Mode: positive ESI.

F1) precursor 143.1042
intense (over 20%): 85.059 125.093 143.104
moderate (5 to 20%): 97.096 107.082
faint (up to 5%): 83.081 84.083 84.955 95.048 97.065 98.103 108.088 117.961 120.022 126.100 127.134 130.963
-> Ion formula probably C6H16NaO2+. Another ion of the same compound would help confirm this. (p = 0.82). RT = 1.5 min.
Fragment ions: 125.093 = C6H14NaO+ | 143.104 = C6H16NaO2+ (precursor)

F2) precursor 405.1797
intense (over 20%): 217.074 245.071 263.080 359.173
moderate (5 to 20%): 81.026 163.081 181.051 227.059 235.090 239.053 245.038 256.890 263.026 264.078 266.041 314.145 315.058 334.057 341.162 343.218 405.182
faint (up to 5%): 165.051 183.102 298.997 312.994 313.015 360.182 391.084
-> Ion formula probably C24H25N2O4+. A better scan would help confirm this. (p = 0.76). RT = 1.5 min.
Fragment ions: 183.102 = C10H15O3+ | 217.074 = C15H9N2+ | 245.071 = C16H9N2O+ | 263.080 = C16H11N2O2+ | 266.041 = C15H8NO4+ | 341.162 = C23H21N2O+ | 359.173 = C23H23N2O2+ | 405.182 = C24H25N2O4+ (precursor)

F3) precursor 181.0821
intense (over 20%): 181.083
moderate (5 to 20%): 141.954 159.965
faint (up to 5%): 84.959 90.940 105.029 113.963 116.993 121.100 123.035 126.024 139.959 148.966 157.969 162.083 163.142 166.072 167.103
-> Likely inorganic or metal-containing ion. A better scan would help confirm this. (p = 0.75). RT = 1.7 min

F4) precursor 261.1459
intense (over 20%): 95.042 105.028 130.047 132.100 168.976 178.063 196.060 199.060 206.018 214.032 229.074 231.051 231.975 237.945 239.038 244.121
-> Composition C11H21N2O5+; not identified further. A better scan would help confirm this. RT = 1.8 min

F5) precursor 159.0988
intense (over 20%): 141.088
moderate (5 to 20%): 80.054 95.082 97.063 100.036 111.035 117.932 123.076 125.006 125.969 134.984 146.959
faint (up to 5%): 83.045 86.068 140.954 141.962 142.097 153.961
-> Ion formula probably C6H16NaO3+. Another ion of the same compound would help confirm this. (p = 0.53). RT = 1.8 min.
Fragment ions: 83.045 = C3H8NaO+ | 141.088 = C6H14NaO2+

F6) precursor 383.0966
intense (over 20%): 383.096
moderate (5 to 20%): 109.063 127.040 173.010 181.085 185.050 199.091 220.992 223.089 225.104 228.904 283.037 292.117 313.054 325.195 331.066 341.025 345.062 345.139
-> Ion formula probably C15H20NaO10+. A better scan would help confirm this. RT = 1.8 min

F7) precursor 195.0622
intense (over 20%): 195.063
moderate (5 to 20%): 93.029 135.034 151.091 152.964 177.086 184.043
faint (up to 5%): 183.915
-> Ion formula probably C8H12NaO4+. A better scan would help confirm this. RT = 1.9 min

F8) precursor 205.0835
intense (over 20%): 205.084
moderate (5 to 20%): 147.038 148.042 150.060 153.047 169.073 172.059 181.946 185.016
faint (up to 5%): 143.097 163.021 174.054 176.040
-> Ion formula probably C10H14NaO3+. A better scan would help confirm this. RT = 2.0 min

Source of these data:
Source: Homo sapiens
Acquired on: maXis
Study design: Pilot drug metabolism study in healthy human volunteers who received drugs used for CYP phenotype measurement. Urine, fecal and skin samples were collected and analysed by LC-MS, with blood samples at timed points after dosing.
Run details: material: skin; clinical group: healthy
Data set: DrugMetabolism
Keywords: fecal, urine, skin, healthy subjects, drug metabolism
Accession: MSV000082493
